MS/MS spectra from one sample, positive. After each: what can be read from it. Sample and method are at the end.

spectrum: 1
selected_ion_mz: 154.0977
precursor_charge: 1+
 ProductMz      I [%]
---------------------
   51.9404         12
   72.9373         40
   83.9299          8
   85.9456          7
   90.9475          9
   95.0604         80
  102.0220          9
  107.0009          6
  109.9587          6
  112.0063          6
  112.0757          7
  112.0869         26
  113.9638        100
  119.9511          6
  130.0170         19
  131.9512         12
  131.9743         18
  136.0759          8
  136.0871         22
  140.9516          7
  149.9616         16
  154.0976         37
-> Ion formula C7H12N3O+; adduct and structure open. tR 95 s.

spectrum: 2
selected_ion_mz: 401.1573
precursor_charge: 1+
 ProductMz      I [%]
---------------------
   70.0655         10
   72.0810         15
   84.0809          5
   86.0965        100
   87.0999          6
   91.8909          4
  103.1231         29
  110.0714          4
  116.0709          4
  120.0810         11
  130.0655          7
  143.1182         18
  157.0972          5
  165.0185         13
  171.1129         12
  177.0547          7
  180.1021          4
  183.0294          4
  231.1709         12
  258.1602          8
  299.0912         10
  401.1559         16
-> Candidate ion formulas, none certain: C18H21N6O5+ (88% of fragment height). Small ions: 171.1129 C8H15N2O2+, 143.1182 C7H15N2O+, 130.0655 C9H8N+, 120.0810 C8H10N+, 103.1231 C5H15N2+, 86.0965 C5H12N+, 72.0810 C4H10N+, 70.0655 C4H8N+. Possible markers: 86.0965 (leucine or isoleucine immonium). tR 173 s.

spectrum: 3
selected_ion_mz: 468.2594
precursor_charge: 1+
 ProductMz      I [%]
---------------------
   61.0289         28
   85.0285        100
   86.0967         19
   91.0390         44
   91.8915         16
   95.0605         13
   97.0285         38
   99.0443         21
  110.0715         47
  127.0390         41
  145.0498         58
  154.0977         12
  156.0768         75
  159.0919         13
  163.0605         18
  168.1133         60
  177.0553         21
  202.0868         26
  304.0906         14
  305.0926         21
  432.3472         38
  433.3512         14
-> Ion formula probably C24H38NO8+. Estimated probability 0.57. tR 182 s.
Peak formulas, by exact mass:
- 61.0289 = C2H5O2+
- 85.0285 = C4H5O2+
- 91.0390 = C3H7O3+
- 97.0285 = C5H5O2+
- 99.0443 = C5H7O2+
- 127.0390 = C6H7O3+
- 145.0498 = C6H9O4+
- 163.0605 = C6H11O5+
- 177.0553 = C10H9O3+
- 202.0868 = C12H12NO2+

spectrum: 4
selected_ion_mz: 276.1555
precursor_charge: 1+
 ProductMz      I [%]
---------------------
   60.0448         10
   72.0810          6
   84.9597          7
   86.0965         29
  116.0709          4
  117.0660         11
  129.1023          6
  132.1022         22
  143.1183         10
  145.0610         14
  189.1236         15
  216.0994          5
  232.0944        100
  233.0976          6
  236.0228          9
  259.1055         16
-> Ion formula C11H22N3O5+; adduct and structure open. This scan alone may not settle the call. tR 49 s.

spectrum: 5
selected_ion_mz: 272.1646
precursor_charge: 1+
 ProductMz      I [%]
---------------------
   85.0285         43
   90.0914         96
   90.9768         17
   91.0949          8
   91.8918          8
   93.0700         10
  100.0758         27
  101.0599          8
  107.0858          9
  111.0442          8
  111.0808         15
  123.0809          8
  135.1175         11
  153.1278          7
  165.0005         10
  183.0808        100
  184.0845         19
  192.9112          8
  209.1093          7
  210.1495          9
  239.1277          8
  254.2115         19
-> Likely formula C17H21NO2 ([M+H]+, ion C17H22NO2+). Estimated probability 0.80. tR 179 s.
Peak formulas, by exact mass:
- 85.0285 = C4H5O2+
- 90.0914 = C4H12NO+
- 93.0700 = C7H9+
- 100.0758 = C5H10NO+
- 101.0599 = C5H9O2+
- 107.0858 = C8H11+
- 111.0442 = C6H7O2+
- 111.0808 = C7H11O+
- 123.0809 = C8H11O+
- 135.1175 = C10H15+
- 153.1278 = C10H17O+
- 183.0808 = C13H11O+ (loss of C4H11NO)

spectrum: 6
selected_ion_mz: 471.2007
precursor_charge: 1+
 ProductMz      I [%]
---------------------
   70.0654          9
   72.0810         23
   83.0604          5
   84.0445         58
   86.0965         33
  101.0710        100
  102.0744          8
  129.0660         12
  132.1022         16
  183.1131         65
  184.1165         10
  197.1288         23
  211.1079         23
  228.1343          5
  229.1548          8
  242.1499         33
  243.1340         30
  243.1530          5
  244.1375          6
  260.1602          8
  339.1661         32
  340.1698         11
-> Small ions: 132.1022 C6H14NO2+, 129.0660 C5H9N2O2+, 101.0710 C4H9N2O+, 86.0965 C5H12N+, 84.0445 C4H6NO+, 83.0604 C4H7N2+, 72.0810 C4H10N+, 70.0654 C4H8N+. Possible markers: 86.0965 (leucine or isoleucine immonium), 84.0445 (glutamate or glutamine fragment). tR 168 s.

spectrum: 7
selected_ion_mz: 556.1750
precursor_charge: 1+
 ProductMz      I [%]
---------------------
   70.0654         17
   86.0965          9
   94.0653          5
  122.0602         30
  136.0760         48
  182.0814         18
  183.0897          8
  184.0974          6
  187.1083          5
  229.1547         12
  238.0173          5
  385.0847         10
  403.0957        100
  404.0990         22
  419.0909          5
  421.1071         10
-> Candidate ion formulas, none certain: C27H30N3O8S+ (100% of fragment height). Small ions: 136.0760 C8H10NO+, 122.0602 C7H8NO+, 94.0653 C6H8N+, 86.0965 C5H12N+, 70.0654 C4H8N+. Possible markers: 136.0760 (tyrosine immonium), 70.0654 (proline immonium). tR 170 s.

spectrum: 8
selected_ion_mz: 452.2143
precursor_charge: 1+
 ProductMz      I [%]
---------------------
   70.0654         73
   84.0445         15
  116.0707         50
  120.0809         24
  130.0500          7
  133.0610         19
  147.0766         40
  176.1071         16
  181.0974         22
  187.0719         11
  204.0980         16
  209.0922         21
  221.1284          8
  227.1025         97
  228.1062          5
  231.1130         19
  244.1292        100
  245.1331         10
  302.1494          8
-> Likely formula C20H29N5O7 ([M+H]+, ion C20H30N5O7+). Estimated probability 0.88. tR 35 s.
Possible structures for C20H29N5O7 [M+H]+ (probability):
- 0.17 NC(=O)CCC(NC(=O)C1CCCN1C(=O)C1CCCN1C(=O)C1CCC(=O)N1)C(=O)O (in silico)
- 0.83 other
Peak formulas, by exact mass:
- 70.0654 = C4H8N+
- 84.0445 = C4H6NO+
- 116.0707 = C5H10NO2+
- 120.0809 = C8H10N+
- 130.0500 = C5H8NO3+
- 133.0610 = C4H9N2O3+
- 147.0766 = C5H11N2O3+
- 176.1071 = C11H14NO+
- 181.0974 = C9H13N2O2+
- 187.0719 = C7H11N2O4+
- 204.0980 = C7H14N3O4+
- 209.0922 = C10H13N2O3+
- 221.1284 = C12H17N2O2+
- 227.1025 = C10H15N2O4+
- 231.1130 = C13H15N2O2+
- 244.1292 = C10H18N3O4+
- 302.1494 = C16H20N3O3+

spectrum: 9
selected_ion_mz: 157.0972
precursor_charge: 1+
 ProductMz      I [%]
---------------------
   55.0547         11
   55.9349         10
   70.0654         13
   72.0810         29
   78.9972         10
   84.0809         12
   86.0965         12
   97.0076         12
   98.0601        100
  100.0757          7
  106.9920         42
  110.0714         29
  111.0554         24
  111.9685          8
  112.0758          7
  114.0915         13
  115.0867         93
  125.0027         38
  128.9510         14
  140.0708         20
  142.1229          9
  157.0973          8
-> Ion formula probably C7H13N2O2+. Estimated probability 0.89. tR 23 s.
Peak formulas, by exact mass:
- 55.0547 = C4H7+
- 70.0654 = C4H8N+ (loss of C3H5NO2)
- 72.0810 = C4H10N+ (loss of C3H3NO2)
- 84.0809 = C5H10N+ (loss of C2H3NO2)
- 86.0965 = C5H12N+ (loss of C2HNO2)
- 98.0601 = C5H8NO+ (loss of C2H5NO)
- 100.0757 = C5H10NO+ (loss of C2H3NO)
- 111.0554 = C5H7N2O+ (loss of C2H6O)
- 112.0758 = C6H10NO+ (loss of CH3NO)
- 114.0915 = C6H12NO+ (loss of HNCO)
- 115.0867 = C5H11N2O+ (loss of C2H2O)
- 140.0708 = C7H10NO2+ (loss of NH3)
- 157.0973 = C7H13N2O2+ (precursor)

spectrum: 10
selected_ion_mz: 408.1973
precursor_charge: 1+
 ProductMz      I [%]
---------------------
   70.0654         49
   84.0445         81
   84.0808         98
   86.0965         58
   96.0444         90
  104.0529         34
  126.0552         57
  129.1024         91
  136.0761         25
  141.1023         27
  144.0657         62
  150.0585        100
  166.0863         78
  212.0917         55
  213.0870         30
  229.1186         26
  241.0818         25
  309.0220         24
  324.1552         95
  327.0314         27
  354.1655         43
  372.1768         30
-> Likely formula C16H29N3O9 ([M+H]+, ion C16H30N3O9+). Estimated probability 0.89. tR 32 s.
Peak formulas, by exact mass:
- 70.0654 = C4H8N+
- 84.0445 = C4H6NO+
- 84.0808 = C5H10N+
- 86.0965 = C5H12N+
- 96.0444 = C5H6NO+
- 126.0552 = C6H8NO2+
- 129.1024 = C6H13N2O+
- 136.0761 = C8H10NO+
- 141.1023 = C7H13N2O+
- 144.0657 = C6H10NO3+
- 166.0863 = C9H12NO2+
- 212.0917 = C10H14NO4+
- 213.0870 = C9H13N2O4+
- 229.1186 = C10H17N2O4+
- 324.1552 = C15H22N3O5+ (loss of CH8O4)
- 354.1655 = C16H24N3O6+ (loss of 3 H2O)
- 372.1768 = C16H26N3O7+ (loss of 2 H2O)

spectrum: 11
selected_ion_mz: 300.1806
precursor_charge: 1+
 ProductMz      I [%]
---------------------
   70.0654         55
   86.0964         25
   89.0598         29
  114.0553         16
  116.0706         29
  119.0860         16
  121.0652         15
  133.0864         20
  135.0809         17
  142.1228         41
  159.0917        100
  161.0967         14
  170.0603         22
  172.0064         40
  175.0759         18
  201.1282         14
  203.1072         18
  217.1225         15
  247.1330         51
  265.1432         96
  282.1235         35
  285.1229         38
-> Ion formula C15H26NO5+; adduct and structure open. Estimated probability 0.98. tR 147 s.
Peak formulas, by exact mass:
- 89.0598 = C4H9O2+
- 119.0860 = C9H11+
- 121.0652 = C8H9O+
- 133.0864 = C6H13O3+
- 135.0809 = C9H11O+
- 201.1282 = C14H17O+ (loss of CH9NO4)
- 203.1072 = C13H15O2+ (loss of C2H11NO3)
- 217.1225 = C14H17O2+ (loss of CH9NO3)
- 247.1330 = C15H19O3+ (loss of 2 H2O + NH3)
- 265.1432 = C15H21O4+ (loss of H2O + NH3)

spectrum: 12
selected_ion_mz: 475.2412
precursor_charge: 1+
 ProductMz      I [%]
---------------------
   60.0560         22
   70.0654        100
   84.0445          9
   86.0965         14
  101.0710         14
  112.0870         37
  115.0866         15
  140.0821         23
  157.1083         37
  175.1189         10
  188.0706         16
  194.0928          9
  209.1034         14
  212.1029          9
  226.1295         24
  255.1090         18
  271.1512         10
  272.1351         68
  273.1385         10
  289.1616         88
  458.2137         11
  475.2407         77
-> Likely formula C21H30N8O5 ([M+H]+, ion C21H31N8O5+). Class: Polypeptides. Estimated probability 0.76. tR 53 s.
Possible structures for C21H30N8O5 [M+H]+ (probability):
- 0.22 NC(=O)CC(NC(=O)C(N)CCCN=C(N)N)C(=O)NC(Cc1c[nH]c2ccccc12)C(=O)O
- 0.09 tryptophylasparagylarginine, NC(=O)CC(NC(=O)C(N)Cc1c[nH]c2ccccc12)C(=O)NC(CCCN=C(N)N)C(=O)O
- 0.06 NC(=O)CC(N)C(=O)NC(Cc1c[nH]c2ccccc12)C(=O)NC(CCCN=C(N)N)C(=O)O
- 0.05 NC(=O)CC(NC(=O)C(Cc1c[nH]c2ccccc12)NC(=O)C(N)CCCN=C(N)N)C(=O)O
- 0.58 other
Peak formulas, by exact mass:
- 70.0654 = C4H8N+
- 84.0445 = C4H6NO+
- 86.0965 = C5H12N+
- 101.0710 = C4H9N2O+
- 112.0870 = C5H10N3+
- 115.0866 = C5H11N2O+
- 140.0821 = C6H10N3O+
- 157.1083 = C6H13N4O+
- 175.1189 = C6H15N4O2+
- 188.0706 = C11H10NO2+
- 194.0928 = C9H12N3O2+
- 209.1034 = C9H13N4O2+
- 212.1029 = C9H14N3O3+
- 226.1295 = C9H16N5O2+
- 255.1090 = C10H15N4O4+
- 271.1512 = C10H19N6O3+
- 272.1351 = C10H18N5O4+
- 289.1616 = C10H21N6O4+
- 458.2137 = C21H28N7O5+ (loss of NH3)
- 475.2407 = C21H31N8O5+ (precursor)

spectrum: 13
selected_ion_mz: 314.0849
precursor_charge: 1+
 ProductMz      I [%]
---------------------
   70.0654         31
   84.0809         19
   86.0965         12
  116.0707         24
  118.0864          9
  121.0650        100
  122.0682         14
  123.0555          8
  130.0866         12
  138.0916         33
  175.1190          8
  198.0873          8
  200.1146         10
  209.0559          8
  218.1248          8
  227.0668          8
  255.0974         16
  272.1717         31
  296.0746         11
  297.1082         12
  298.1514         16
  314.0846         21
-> Ion formula probably C11H17NNaO8+. Another ion of the same compound would help confirm this. Estimated probability 0.79. tR 22 s.
Peak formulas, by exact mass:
- 70.0654 = C4H8N+
- 84.0809 = C5H10N+
- 86.0965 = C5H12N+
- 116.0707 = C5H10NO2+
- 118.0864 = C5H12NO2+
- 121.0650 = C8H9O+
- 130.0866 = C6H12NO2+
- 138.0916 = C8H12NO+
- 296.0746 = C11H15NNaO7+ (loss of H2O)
- 314.0846 = C11H17NNaO8+ (precursor)

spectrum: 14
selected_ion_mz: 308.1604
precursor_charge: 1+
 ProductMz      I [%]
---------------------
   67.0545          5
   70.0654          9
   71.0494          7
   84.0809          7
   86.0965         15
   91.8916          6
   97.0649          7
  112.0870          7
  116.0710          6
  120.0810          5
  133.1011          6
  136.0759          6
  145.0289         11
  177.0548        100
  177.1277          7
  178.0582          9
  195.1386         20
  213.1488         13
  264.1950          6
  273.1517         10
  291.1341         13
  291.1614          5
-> [M+H]+ of C15H21N3O4, probably COc1cc(C=CC(=O)NCCCCNC(N)=O)ccc1O. Estimated probability 0.73. tR 158 s.
Possible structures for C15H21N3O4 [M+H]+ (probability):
- 0.73 COc1cc(C=CC(=O)NCCCCNC(N)=O)ccc1O
- 0.27 other
Peak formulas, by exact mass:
- 67.0545 = C5H7+
- 70.0654 = C4H8N+
- 71.0494 = C4H7O+
- 84.0809 = C5H10N+
- 86.0965 = C5H12N+
- 97.0649 = C6H9O+
- 112.0870 = C5H10N3+
- 116.0710 = C5H10NO2+
- 120.0810 = C8H10N+
- 133.1011 = C10H13+
- 136.0759 = C8H10NO+
- 145.0289 = C9H5O2+
- 177.0548 = C10H9O3+ feruloyl acylium
- 177.1277 = C12H17O+
- 195.1386 = C12H19O2+
- 213.1488 = C12H21O3+ (loss of C3HN3O)
- 291.1341 = C15H19N2O4+ (loss of NH3)

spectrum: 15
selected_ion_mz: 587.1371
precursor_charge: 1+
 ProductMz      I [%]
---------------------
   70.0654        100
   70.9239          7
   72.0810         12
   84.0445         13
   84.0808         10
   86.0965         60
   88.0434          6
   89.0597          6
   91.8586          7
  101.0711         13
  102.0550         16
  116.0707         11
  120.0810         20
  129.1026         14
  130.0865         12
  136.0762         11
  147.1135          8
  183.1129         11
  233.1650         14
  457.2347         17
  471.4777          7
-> Candidate ion formulas, none certain: C34H24N2O6P+ (81% of fragment height). If right, neutral C34H23N2O6P, [M+H]+. If C34H24N2O6P+: main product ions: 136.0762 C8H10NO+, 120.0810 C8H10N+, 102.0550 C4H8NO2+, 101.0711 C4H9N2O+, 84.0445 C4H6NO+, 70.0654 C4H8N+. tR 158 s.

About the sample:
Species: Homo sapiens
Instrument: Q Exactive
Preparation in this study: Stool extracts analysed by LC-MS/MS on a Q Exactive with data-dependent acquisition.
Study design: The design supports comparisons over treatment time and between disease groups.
Time: week 0
Clinical group: inflammatory bowel disease
Material: feces
Study: Untargeted Metabolomics Samples UCSD
